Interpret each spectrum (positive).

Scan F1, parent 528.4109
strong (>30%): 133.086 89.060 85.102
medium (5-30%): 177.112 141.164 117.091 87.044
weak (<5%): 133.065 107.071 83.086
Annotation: [M+NH4]+ of C26H54O9; a weak lead is CCCCCCCCCCOCCOCCOCCOCCOCCOCCOCCOCCO or something close to it. Class: Organooxygen compounds. Elutes at 2027 s.
Structure candidates for C26H54O9 [M+NH4]+, most likely first: 47% CCCCCCCCCCOCCOCCOCCOCCOCCOCCOCCOCCO; 8% CC(C)CCCCCCCOCCOCCOCCOCCOCCOCCOCCOCCO; 4% CCCCCC(CCC)COCCOCCOCCOCCOCCOCCOCCOCCO; 41% something else
Fragment ions: 177.112: C8H17O4+; 141.164: C10H21+; 133.086: C6H13O3+; 117.091: C6H13O2+; 89.060: C4H9O2+; 87.044: C4H7O2+; 85.102: C6H13+

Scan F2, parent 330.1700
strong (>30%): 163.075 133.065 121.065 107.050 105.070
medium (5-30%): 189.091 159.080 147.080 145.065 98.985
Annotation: [M+NH4]+ of C19H20O4; a weak lead is c1cc(OCC2CO2)ccc1Cc1ccc(OCC2CO2)cc1 or something close to it. Elutes at 2028 s.
Structure candidates for C19H20O4 [M+NH4]+, most likely first: 18% c1cc(OCC2CO2)ccc1Cc1ccc(OCC2CO2)cc1; 12% c1ccc(OCC2CO2)c(Cc2ccccc2OCC2CO2)c1; 7% c1ccc(OCC2CO2)c(Cc2ccc(OCC3CO3)cc2)c1; 63% something else
Fragment ions: 189.091: C12H13O2+; 163.075: C10H11O2+; 159.080: C11H11O+; 147.080: C10H11O+; 145.065: C10H9O+; 133.065: C9H9O+; 121.065: C8H9O+; 107.050: C7H7O+; 105.070: C8H9+

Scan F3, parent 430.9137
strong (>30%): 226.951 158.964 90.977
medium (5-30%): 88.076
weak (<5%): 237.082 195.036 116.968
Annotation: Probably not a sample metabolite as such: salt cluster ion, C6H6O12Na7+. Elutes at 2028 s.

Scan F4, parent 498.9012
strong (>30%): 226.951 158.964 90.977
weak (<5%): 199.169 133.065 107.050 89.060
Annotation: Probably not a sample metabolite as such: salt cluster ion, C7H3O10F6Na6+. Elutes at 2029 s.

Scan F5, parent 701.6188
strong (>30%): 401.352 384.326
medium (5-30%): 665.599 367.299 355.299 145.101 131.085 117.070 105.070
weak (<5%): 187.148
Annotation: Ion formula probably C44H81N2O4+. Class: Fatty Acyls. Elutes at 2030 s.
Structure candidates for C44H80N2O4 [M+H]+, most likely first: 42% CCCCCCC(O)CCCCCCCCCCC(=O)NCc1cccc(CNC(=O)CCCCCCCCCCC(O)CCCCCC)c1; 58% something else
Fragment ions: 665.599: C44H77N2O2+ (loss of 2 H2O); 145.101: C11H13+; 131.085: C10H11+; 117.070: C9H9+; 105.070: C8H9+

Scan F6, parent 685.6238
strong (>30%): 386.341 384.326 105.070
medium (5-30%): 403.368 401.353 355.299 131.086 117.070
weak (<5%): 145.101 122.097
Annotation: Ion formula probably C44H81N2O3+. Elutes at 2030 s.

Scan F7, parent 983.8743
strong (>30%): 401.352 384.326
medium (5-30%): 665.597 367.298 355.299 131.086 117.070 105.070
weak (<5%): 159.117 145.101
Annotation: Small ions: 131.086 C10H11+, 117.070 C9H9+, 105.070 C8H9+. No confident formula. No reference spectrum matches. Elutes at 2031 s.

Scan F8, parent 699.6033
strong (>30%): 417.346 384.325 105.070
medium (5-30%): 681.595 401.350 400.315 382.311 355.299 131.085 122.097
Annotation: Ion formula probably C44H79N2O4+. Elutes at 2032 s.
Structure candidates for C44H78N2O4 [M+H]+, most likely first: 15% CCCCCCC(O)CC=CCCCCCCCC(=O)NCc1cccc(CNC(=O)CCCCCCCCCCC(O)CCCCCC)c1 (in silico); 85% something else
Fragment ions: 681.595: C44H77N2O3+ (loss of H2O); 382.311: C26H40NO+; 131.085: C10H11+; 122.097: C8H12N+; 105.070: C8H9+

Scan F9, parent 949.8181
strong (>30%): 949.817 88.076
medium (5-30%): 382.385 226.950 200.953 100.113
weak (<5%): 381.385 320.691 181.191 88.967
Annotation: Small ions: 100.113 C6H14N+, 88.076 C4H10NO+. No confident formula. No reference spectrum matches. Elutes at 2032 s.

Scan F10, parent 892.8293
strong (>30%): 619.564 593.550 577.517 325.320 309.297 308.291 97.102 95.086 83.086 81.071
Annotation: Ion formula probably C56H110NO6+. Elutes at 2033 s.

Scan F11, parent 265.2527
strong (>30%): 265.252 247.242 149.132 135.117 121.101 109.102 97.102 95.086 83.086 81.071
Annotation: Ion formula C18H33O+; adduct and structure open. Elutes at 2035 s.
Fragment ions: 265.252: C18H33O+ precursor; 149.132: C11H17+; 135.117: C10H15+; 121.101: C9H13+; 109.102: C8H13+; 97.102: C7H13+; 95.086: C7H11+; 83.086: C6H11+; 81.071: C6H9+

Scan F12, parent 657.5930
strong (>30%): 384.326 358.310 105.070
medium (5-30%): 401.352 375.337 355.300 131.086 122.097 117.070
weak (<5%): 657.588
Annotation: Ion formula probably C42H77N2O3+. Elutes at 2035 s.

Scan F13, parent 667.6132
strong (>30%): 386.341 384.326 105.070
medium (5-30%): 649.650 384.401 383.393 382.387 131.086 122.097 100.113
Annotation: Small ions: 131.086 C10H11+, 122.097 C8H12N+, 105.070 C8H9+, 100.113 C6H14N+. No confident formula. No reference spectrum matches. Elutes at 2035 s.

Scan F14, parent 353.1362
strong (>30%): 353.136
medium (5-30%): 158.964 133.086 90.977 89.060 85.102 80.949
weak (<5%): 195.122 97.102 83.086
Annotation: Small ions: 97.102 C7H13+, 89.060 C4H9O2+, 85.102 C6H13+, 83.086 C6H11+. No confident formula. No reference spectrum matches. Elutes at 2035 s.

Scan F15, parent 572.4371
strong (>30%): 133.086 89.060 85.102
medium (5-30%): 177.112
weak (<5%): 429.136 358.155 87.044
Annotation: [M+NH4]+ of C28H58O10; a weak lead is CCCCCCCCCCOCCOCCOCCOCCOCCOCCOCCOCCOCCO or something close to it. Class: Organooxygen compounds. Elutes at 2036 s.
Structure candidates for C28H58O10 [M+NH4]+, most likely first: 32% CCCCCCCCCCOCCOCCOCCOCCOCCOCCOCCOCCOCCO; 4% CC(C)CCCCCCCOCCOCCOCCOCCOCCOCCOCCOCCOCCO; 64% something else
Fragment ions: 177.112: C8H17O4+; 133.086: C6H13O3+; 89.060: C4H9O2+; 87.044: C4H7O2+; 85.102: C6H13+

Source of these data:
Species: Homo sapiens
MS platform: Exactive (Thermo Scientific)
Treatment: untreated control
Material: hepatoma cells
Strain: HepG2
Extract: chloroform/methanol
Data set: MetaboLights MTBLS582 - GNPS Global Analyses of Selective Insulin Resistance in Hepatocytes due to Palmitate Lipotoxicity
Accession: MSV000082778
